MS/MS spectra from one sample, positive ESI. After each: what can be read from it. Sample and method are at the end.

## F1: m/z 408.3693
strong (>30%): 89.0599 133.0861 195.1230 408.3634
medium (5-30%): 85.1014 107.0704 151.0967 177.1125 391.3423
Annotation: Tentatively 2-[2-[2-(2-tetradecoxyethoxy)ethoxy]ethoxy]ethanol, CCCCCCCCCCCCCCOCCOCCOCCOCCO or a related isomer (C22H46O5, [M+NH4]+). Likely class: Organooxygen compounds. Confidence 0.64. Observed at 677 s.
Chance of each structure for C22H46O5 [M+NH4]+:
2-[2-[2-(2-tetradecoxyethoxy)ethoxy]ethoxy]ethanol, CCCCCCCCCCCCCCOCCOCCOCCOCCO 0.64
not listed 0.36
Annotated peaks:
85.1014 = C6H13+
107.0704 = C4H11O3+
151.0967 = C6H15O4+
195.1230 = C8H19O5+
391.3423 = C22H47O5+ (loss of NH3)

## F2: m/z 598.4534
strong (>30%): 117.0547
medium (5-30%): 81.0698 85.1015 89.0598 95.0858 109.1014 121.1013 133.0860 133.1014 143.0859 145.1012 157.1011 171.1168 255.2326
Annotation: Ion C30H64NO10+, likely [M+NH4]+ of C30H60O10; structure open. A better scan would help confirm this. Confidence 0.87. Observed at 676 s.
Chance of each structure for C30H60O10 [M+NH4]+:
CCCCCCCCCCCCCOCCOCCOCCOCCOCCOCCOCCOCC(=O)OC 0.27
CCCCCCCCCCCCCOCCOCCOCCOCCOCCOCCOCCOCCC(=O)O 0.09
not listed 0.64
Annotated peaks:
81.0698 = C6H9+
85.1015 = C6H13+
89.0598 = C4H9O2+
95.0858 = C7H11+
109.1014 = C8H13+
117.0547 = C5H9O3+
121.1013 = C9H13+
133.0860 = C6H13O3+
133.1014 = C10H13+
143.0859 = C11H11+
157.1011 = C12H13+
171.1168 = C13H15+
255.2326 = C16H31O2+

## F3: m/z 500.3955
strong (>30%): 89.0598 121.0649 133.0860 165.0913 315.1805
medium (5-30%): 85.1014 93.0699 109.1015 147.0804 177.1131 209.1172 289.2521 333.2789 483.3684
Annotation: Tentative composition C28H54NO6+. Confidence 0.83. Observed at 669 s.
Annotated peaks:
85.1014 = C6H13+
93.0699 = C7H9+
109.1015 = C8H13+
121.0649 = C8H9O+
147.0804 = C10H11O+
165.0913 = C10H13O2+
209.1172 = C12H17O3+
315.1805 = C16H27O6+
483.3684 = C28H51O6+ (loss of NH3)

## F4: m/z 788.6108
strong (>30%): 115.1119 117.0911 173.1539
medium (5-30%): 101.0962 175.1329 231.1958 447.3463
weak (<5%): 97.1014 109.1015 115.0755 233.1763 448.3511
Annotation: Ion C40H86NO13+, likely [M+NH4]+ of C40H82O13; structure open. Likely class: Organooxygen compounds. Confidence 0.88. Observed at 676 s.
Chance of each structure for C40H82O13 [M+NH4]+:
CCCCOCC(C)OCC(C)OCC(C)OCC(C)OCC(C)OCC(C)OCC(C)OCC(C)OCC(C)OCC(C)OCC(C)OCC(C)O 0.49
CCCCOC(C)COC(C)COC(C)COC(C)COC(C)COC(C)COC(C)COC(C)COC(C)COC(C)COC(C)COC(C)CO 0.15
not listed 0.36
Annotated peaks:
101.0962 = C6H13O+
115.1119 = C7H15O+
117.0911 = C6H13O2+
173.1539 = C10H21O2+
175.1329 = C9H19O3+
231.1958 = C13H27O3+

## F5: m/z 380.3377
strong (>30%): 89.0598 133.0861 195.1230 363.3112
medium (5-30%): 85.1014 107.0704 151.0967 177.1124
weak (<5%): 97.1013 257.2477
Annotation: [M+NH4]+ of C20H42O5; probably 3,6,9,12-Tetraoxatetracosan-1-ol, CCCCCCCCCCCCOCCOCCOCCOCCO or a near isomer. Likely class: Organooxygen compounds. Confidence 0.83. Observed at 654 s.
Chance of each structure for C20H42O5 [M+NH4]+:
3,6,9,12-Tetraoxatetracosan-1-ol, CCCCCCCCCCCCOCCOCCOCCOCCO 0.83
2-[2-[2-[2-(3-methylundecoxy)ethoxy]ethoxy]ethoxy]ethanol, CCCCCCCCC(C)CCOCCOCCOCCOCCO 0.06
not listed 0.11
Annotated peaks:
85.1014 = C6H13+
107.0704 = C4H11O3+
151.0967 = C6H15O4+
195.1230 = C8H19O5+
363.3112 = C20H43O5+ (loss of NH3)

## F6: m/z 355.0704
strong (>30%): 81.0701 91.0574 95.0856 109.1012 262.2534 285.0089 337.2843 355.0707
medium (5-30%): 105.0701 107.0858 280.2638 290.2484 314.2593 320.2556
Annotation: Fragments with one fitting formula: 109.1012 C8H13+, 107.0858 C8H11+, 105.0701 C8H9+, 95.0856 C7H11+, 81.0701 C6H9+. Formula: undetermined. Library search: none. Observed at 672 s.

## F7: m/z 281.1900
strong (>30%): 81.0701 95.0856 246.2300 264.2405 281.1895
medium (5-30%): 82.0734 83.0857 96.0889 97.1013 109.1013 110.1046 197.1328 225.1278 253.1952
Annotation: The ion is C20H25O+. A better scan would help confirm this. Confidence 0.92. Observed at 656 s.
Annotated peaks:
81.0701 = C6H9+
83.0857 = C6H11+
95.0856 = C7H11+
97.1013 = C7H13+
109.1013 = C8H13+
197.1328 = C15H17+ (loss of C5H8O)
225.1278 = C16H17O+ (loss of C4H8)
253.1952 = C19H25+ (loss of CO)
281.1895 = C20H25O+ precursor

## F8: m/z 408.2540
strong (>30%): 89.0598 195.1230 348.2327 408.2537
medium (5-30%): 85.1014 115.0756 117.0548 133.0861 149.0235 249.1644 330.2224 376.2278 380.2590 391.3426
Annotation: Losses from the precursor: CH4O to 376.2278, C2H4O2 to 348.2327. Fragments with one fitting formula: 133.0861 C6H13O3+, 117.0548 C5H9O3+, 115.0756 C6H11O2+, 89.0598 C4H9O2+, 85.1014 C6H13+. Formula: undetermined. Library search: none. Observed at 661 s.

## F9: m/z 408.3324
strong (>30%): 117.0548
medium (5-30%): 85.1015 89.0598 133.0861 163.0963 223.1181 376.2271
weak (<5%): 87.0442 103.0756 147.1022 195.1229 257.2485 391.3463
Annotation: [M+NH4]+ of C21H42O6; probably methyl 2-[2-[2-(2-dodecoxyethoxy)ethoxy]ethoxy]acetate, CCCCCCCCCCCCOCCOCCOCCOCC(=O)OC or a near isomer. Likely class: Carboxylic acids and derivatives. Confidence 0.72. Observed at 670 s.
Chance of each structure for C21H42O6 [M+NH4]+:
methyl 2-[2-[2-(2-dodecoxyethoxy)ethoxy]ethoxy]acetate, CCCCCCCCCCCCOCCOCCOCCOCC(=O)OC 0.72
not listed 0.28
Annotated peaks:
85.1015 = C6H13+
87.0442 = C4H7O2+
117.0548 = C5H9O3+
163.0963 = C7H15O4+
223.1181 = C9H19O6+
257.2485 = C16H33O2+

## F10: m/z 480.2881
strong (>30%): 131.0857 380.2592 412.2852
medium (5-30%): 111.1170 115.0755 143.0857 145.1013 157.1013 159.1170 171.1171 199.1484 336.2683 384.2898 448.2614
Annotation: Fragments with one fitting formula: 171.1171 C13H15+, 159.1170 C12H15+, 157.1013 C12H13+, 143.0857 C11H11+, 115.0755 C6H11O2+, 111.1170 C8H15+. Ranked ion formulas (unconfirmed): C26H43NO5P+, score 0.36. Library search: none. Observed at 664 s.

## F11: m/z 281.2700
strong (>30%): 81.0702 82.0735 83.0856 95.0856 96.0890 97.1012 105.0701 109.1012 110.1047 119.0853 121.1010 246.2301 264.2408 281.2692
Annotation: Fragments with one fitting formula: 81.0702 C6H9+. Formula: undetermined. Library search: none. Observed at 673 s.

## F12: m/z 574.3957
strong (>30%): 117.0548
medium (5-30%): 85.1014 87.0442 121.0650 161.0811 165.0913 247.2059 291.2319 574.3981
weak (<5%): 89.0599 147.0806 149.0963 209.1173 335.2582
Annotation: Tentatively CCCCCCCCCc1ccc(OCCOCCOCCOCCOCCOCCOCC(=O)OC)cc1 or a related isomer (C30H52O9, [M+NH4]+). Likely class: Phenol ethers. Confidence 0.53. Observed at 655 s.
Chance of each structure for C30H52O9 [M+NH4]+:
CCCCCCCCCc1ccc(OCCOCCOCCOCCOCCOCCOCC(=O)OC)cc1 0.41
CCCCCCCCCc1ccc(OCCOCCOCCOCCOCCOCCOCCC(=O)O)cc1 0.19
not listed 0.40
Annotated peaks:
85.1014 = C6H13+
87.0442 = C4H7O2+
89.0599 = C4H9O2+
117.0548 = C5H9O3+
121.0650 = C8H9O+
147.0806 = C10H11O+
161.0811 = C7H13O4+
165.0913 = C10H13O2+
247.2059 = C17H27O+
291.2319 = C19H31O2+
574.3981 = C30H56NO9+ precursor

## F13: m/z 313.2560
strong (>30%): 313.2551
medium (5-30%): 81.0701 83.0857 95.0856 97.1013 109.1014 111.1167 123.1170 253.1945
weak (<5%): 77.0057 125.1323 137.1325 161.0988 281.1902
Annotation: Tentative composition C19H37OS+. A better scan would help confirm this. Confidence 0.82. Observed at 675 s.
Annotated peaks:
77.0057 = C2H5OS+
81.0701 = C6H9+
83.0857 = C6H11+
95.0856 = C7H11+
97.1013 = C7H13+
109.1014 = C8H13+
111.1167 = C8H15+
123.1170 = C9H15+
125.1323 = C9H17+
137.1325 = C10H17+
161.0988 = C8H17OS+
313.2551 = C19H37OS+ precursor

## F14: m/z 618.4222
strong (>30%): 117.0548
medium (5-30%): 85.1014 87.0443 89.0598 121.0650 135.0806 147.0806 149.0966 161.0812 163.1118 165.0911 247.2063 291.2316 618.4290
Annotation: Tentatively CCCCCCCCCc1ccc(OCCOCCOCCOCCOCCOCCOCCOCC(=O)OC)cc1 or a related isomer (C32H56O10, [M+NH4]+). Likely class: Phenol ethers. Confidence 0.52. Observed at 655 s.
Chance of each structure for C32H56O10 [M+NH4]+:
CCCCCCCCCc1ccc(OCCOCCOCCOCCOCCOCCOCCOCC(=O)OC)cc1 0.35
CCCCCCCCCc1ccc(OCCOCCOCCOCCOCCOCCOCCOCCC(=O)O)cc1 0.07
not listed 0.58
Annotated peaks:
85.1014 = C6H13+
87.0443 = C4H7O2+
89.0598 = C4H9O2+
117.0548 = C5H9O3+
121.0650 = C8H9O+
135.0806 = C9H11O+
147.0806 = C10H11O+
149.0966 = C10H13O+
161.0812 = C7H13O4+
163.1118 = C11H15O+
165.0911 = C10H13O2+
247.2063 = C17H27O+
291.2316 = C19H31O2+
618.4290 = C32H60NO10+ precursor

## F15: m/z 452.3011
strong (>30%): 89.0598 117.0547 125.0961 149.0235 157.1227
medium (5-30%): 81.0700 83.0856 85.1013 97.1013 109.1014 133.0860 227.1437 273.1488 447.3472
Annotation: Ion C25H42NO6+, likely [M+NH4]+ of C25H38O6; structure open. Confidence 0.82. Observed at 671 s.
Annotated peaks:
81.0700 = C6H9+
83.0856 = C6H11+
85.1013 = C6H13+
97.1013 = C7H13+
109.1014 = C8H13+
117.0547 = C5H9O3+
125.0961 = C8H13O+
149.0235 = C8H5O3+
157.1227 = C9H17O2+
227.1437 = C16H19O+

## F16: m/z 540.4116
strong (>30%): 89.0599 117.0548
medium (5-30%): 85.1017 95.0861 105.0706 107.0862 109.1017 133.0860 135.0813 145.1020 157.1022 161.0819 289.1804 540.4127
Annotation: Tentatively CCCCCCCCCCCCOCCOCCOCCOCCOCCOCCOCC(=O)OC or a related isomer (C27H54O9, [M+NH4]+). Likely class: Carboxylic acids and derivatives. Confidence 0.52. Observed at 666 s.
Chance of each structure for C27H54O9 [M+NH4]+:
CCCCCCCCCCCCOCCOCCOCCOCCOCCOCCOCC(=O)OC 0.52
not listed 0.48
Annotated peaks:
85.1017 = C6H13+
89.0599 = C4H9O2+
95.0861 = C7H11+
105.0706 = C8H9+
107.0862 = C8H11+
109.1017 = C8H13+
117.0548 = C5H9O3+
133.0860 = C6H13O3+
135.0813 = C9H11O+
157.1022 = C12H13+
161.0819 = C7H13O4+
289.1804 = C18H25O3+
540.4127 = C27H58NO9+ precursor

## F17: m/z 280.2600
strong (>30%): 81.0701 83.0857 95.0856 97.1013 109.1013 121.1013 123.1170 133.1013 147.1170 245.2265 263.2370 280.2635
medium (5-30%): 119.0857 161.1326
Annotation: Formula: undetermined. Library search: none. Observed at 672 s.

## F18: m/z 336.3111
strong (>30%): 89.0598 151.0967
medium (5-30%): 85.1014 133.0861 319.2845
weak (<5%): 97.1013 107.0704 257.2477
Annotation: [M+NH4]+ of C18H38O4; probably Triethylene Glycol Monododecyl Ether, CCCCCCCCCCCCOCCOCCOCCO or a near isomer. Likely class: Organooxygen compounds. Confidence 0.72. Observed at 654 s.
Chance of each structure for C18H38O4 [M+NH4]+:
Triethylene Glycol Monododecyl Ether, CCCCCCCCCCCCOCCOCCOCCO 0.72
2-[2-[2-(10-methylundecoxy)ethoxy]ethoxy]ethanol, CC(C)CCCCCCCCCOCCOCCOCCO 0.06
2-[2-[2-(3-methylundecoxy)ethoxy]ethoxy]ethanol, CCCCCCCCC(C)CCOCCOCCOCCO 0.05
2-[2-[2-(9-methylundecoxy)ethoxy]ethoxy]ethanol, CCC(C)CCCCCCCCOCCOCCOCCO 0.04
2-[2-[2-(5-methylundecoxy)ethoxy]ethoxy]ethanol, CCCCCCC(C)CCCCOCCOCCOCCO 0.03
not listed 0.10
Annotated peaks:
85.1014 = C6H13+
107.0704 = C4H11O3+
151.0967 = C6H15O4+
319.2845 = C18H39O4+ (loss of NH3)

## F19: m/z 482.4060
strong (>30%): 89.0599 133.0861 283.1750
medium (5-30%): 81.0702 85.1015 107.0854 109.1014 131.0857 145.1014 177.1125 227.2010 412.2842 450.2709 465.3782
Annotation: Ion C25H56NO7+, likely [M+NH4]+ of C25H52O7; structure open. Confidence 0.79. Observed at 663 s.
Chance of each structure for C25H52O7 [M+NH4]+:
CCCCCCCCCCCCCOCCOCCOCCOCCOCCOCCO 0.13
CCCCCCCCCCCC(C)OCCOCCOCCOCCOCCOCCO (in silico) 0.07
not listed 0.80
Annotated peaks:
81.0702 = C6H9+
85.1015 = C6H13+
107.0854 = C8H11+
109.1014 = C8H13+
227.2010 = C14H27O2+
283.1750 = C12H27O7+
465.3782 = C25H53O7+ (loss of NH3)

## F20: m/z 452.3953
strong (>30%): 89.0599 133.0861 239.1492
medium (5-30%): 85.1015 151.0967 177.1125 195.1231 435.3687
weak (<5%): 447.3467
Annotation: [M+NH4]+ of C24H50O6; probably CCCCCCCCCCCCCCOCCOCCOCCOCCOCCO or a near isomer. Likely class: Organooxygen compounds. Confidence 0.75. Observed at 678 s.
Chance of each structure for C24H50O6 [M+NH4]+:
CCCCCCCCCCCCCCOCCOCCOCCOCCOCCO 0.75
not listed 0.25
Annotated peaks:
85.1015 = C6H13+
151.0967 = C6H15O4+
195.1231 = C8H19O5+
239.1492 = C10H23O6+
435.3687 = C24H51O6+ (loss of NH3)

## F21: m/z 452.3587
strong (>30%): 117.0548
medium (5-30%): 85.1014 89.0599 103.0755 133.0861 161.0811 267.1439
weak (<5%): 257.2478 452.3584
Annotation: Tentatively CCCCCCCCCCCCOCCOCCOCCOCCOCC(=O)OC or a related isomer (C23H46O7, [M+NH4]+). Likely class: Carboxylic acids and derivatives. Confidence 0.61. Observed at 668 s.
Chance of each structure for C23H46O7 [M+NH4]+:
CCCCCCCCCCCCOCCOCCOCCOCCOCC(=O)OC 0.61
not listed 0.39
Annotated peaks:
85.1014 = C6H13+
89.0599 = C4H9O2+
103.0755 = C5H11O2+
117.0548 = C5H9O3+
133.0861 = C6H13O3+
161.0811 = C7H13O4+
267.1439 = C11H23O7+
452.3584 = C23H50NO7+ precursor

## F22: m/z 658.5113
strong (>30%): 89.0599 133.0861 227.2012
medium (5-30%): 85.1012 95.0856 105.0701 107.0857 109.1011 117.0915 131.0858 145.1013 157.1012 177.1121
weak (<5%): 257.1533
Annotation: Tentatively C13-Alcohol-10-ethoxylate, CCCCCCCCCCCCCOCCOCCOCCOCCOCCOCCOCCOCCOCCOCCO or a related isomer (C33H68O11, [M+NH4]+). Likely class: Organooxygen compounds. Confidence 0.52. Observed at 663 s.
Chance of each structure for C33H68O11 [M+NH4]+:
C13-Alcohol-10-ethoxylate, CCCCCCCCCCCCCOCCOCCOCCOCCOCCOCCOCCOCCOCCOCCO 0.43
CC(C)CCCCCCCCCCOCCOCCOCCOCCOCCOCCOCCOCCOCCOCCO 0.05
not listed 0.52
Annotated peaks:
85.1012 = C6H13+
89.0599 = C4H9O2+
95.0856 = C7H11+
105.0701 = C8H9+
107.0857 = C8H11+
109.1011 = C8H13+
117.0915 = C6H13O2+
133.0861 = C6H13O3+
157.1012 = C12H13+
177.1121 = C8H17O4+
227.2012 = C14H27O2+
257.1533 = C17H21O2+

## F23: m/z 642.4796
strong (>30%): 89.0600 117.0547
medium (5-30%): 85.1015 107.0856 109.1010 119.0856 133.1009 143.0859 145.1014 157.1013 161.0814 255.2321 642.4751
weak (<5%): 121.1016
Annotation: Tentative composition C32H68NO11+. Confidence 0.56. Observed at 675 s.
Annotated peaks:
85.1015 = C6H13+
89.0600 = C4H9O2+
107.0856 = C8H11+
109.1010 = C8H13+
117.0547 = C5H9O3+
119.0856 = C9H11+
121.1016 = C9H13+
133.1009 = C10H13+
143.0859 = C11H11+
157.1013 = C12H13+
161.0814 = C7H13O4+
255.2321 = C16H31O2+
642.4751 = C32H68NO11+ precursor

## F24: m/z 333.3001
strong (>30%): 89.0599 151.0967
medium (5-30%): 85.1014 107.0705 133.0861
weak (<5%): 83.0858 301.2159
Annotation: Tentatively 2-[2-(2-tridecoxyethoxy)ethoxy]ethanol, CCCCCCCCCCCCCOCCOCCOCCO or a related isomer (C19H40O4, [M+H]+). Likely class: Organooxygen compounds. Confidence 0.61. Observed at 668 s.
Chance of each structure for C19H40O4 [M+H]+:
2-[2-(2-tridecoxyethoxy)ethoxy]ethanol, CCCCCCCCCCCCCOCCOCCOCCO 0.61
2-[2-[2-(11-methyldodecoxy)ethoxy]ethoxy]ethanol, CC(C)CCCCCCCCCCOCCOCCOCCO 0.04
not listed 0.35
Annotated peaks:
85.1014 = C6H13+
107.0705 = C4H11O3+
151.0967 = C6H15O4+

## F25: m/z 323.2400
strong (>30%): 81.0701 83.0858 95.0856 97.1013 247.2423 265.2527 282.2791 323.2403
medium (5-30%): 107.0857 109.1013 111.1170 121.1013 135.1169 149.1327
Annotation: Fragments with one fitting formula: 149.1327 C11H17+, 135.1169 C10H15+, 121.1013 C9H13+, 111.1170 C8H15+, 109.1013 C8H13+, 107.0857 C8H11+, 97.1013 C7H13+, 95.0856 C7H11+, 83.0858 C6H11+, 81.0701 C6H9+. Formula: undetermined. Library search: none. Observed at 674 s.

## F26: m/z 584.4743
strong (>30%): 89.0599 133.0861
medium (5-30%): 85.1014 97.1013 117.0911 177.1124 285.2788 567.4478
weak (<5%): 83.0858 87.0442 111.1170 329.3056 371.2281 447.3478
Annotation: Tentatively CCCCCCCCCCCCCCOCCOCCOCCOCCOCCOCCOCCOCCO or a related isomer (C30H62O9, [M+NH4]+). Likely class: Organooxygen compounds. Confidence 0.65. Observed at 677 s.
Chance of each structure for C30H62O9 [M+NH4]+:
CCCCCCCCCCCCCCOCCOCCOCCOCCOCCOCCOCCOCCO 0.65
not listed 0.35
Annotated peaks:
83.0858 = C6H11+
85.1014 = C6H13+
87.0442 = C4H7O2+
89.0599 = C4H9O2+
97.1013 = C7H13+
117.0911 = C6H13O2+
133.0861 = C6H13O3+
177.1124 = C8H17O4+
285.2788 = C18H37O2+
371.2281 = C16H35O9+
567.4478 = C30H63O9+ (loss of NH3)

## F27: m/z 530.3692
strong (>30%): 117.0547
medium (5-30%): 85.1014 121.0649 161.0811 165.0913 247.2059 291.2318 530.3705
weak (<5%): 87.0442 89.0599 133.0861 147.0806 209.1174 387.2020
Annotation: Tentatively CCCCCCCCCc1ccc(OCCOCCOCCOCCOCCOCC(=O)OC)cc1 or a related isomer (C28H48O8, [M+NH4]+). Confidence 0.52. Observed at 656 s.
Chance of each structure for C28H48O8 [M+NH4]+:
CCCCCCCCCc1ccc(OCCOCCOCCOCCOCCOCC(=O)OC)cc1 0.27
CCCCCCC(C)(C)c1ccc(OCCOCCOCCOCCOCCOCC(=O)OC)cc1 (in silico) 0.09
not listed 0.64
Annotated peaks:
85.1014 = C6H13+
87.0442 = C4H7O2+
117.0547 = C5H9O3+
121.0649 = C8H9O+
147.0806 = C10H11O+
161.0811 = C7H13O4+
165.0913 = C10H13O2+
247.2059 = C17H27O+
291.2318 = C19H31O2+
530.3705 = C28H52NO8+ precursor

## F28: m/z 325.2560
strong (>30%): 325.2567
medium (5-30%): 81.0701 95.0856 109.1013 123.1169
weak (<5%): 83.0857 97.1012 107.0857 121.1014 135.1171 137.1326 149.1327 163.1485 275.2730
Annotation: Tentative composition C20H37OS+. Confidence 0.53. Observed at 673 s.
Annotated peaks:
81.0701 = C6H9+
83.0857 = C6H11+
95.0856 = C7H11+
97.1012 = C7H13+
107.0857 = C8H11+
109.1013 = C8H13+
121.1014 = C9H13+
123.1169 = C9H15+
135.1171 = C10H15+
137.1326 = C10H17+
149.1327 = C11H17+
163.1485 = C12H19+
275.2730 = C20H35+ (loss of H2OS)
325.2567 = C20H37OS+ precursor

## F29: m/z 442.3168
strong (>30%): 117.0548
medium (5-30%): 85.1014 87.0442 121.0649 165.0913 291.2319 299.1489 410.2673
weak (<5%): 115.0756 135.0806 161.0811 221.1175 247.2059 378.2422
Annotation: Tentatively CCCCCCCCCc1ccc(OCCOCCOCCOCC(=O)OC)cc1 or a related isomer (C24H40O6, [M+NH4]+). Likely class: Phenol ethers. Confidence 0.52. Observed at 658 s.
Chance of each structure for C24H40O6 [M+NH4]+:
CCCCCCCCCc1ccc(OCCOCCOCCOCC(=O)OC)cc1 0.43
CCCCCCC(C)(C)c1ccc(OCCOCCOCCOCC(=O)OC)cc1 (in silico) 0.04
not listed 0.53
Annotated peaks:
85.1014 = C6H13+
87.0442 = C4H7O2+
117.0548 = C5H9O3+
121.0649 = C8H9O+
165.0913 = C10H13O2+
291.2319 = C19H31O2+
299.1489 = C15H23O6+

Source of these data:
Source given for the study: environmental samples
Instrument: Q Exactive
Extract: solid-phase extraction (PPL)
Material: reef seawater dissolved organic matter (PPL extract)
Setting: coral reef, Moorea
Dataset: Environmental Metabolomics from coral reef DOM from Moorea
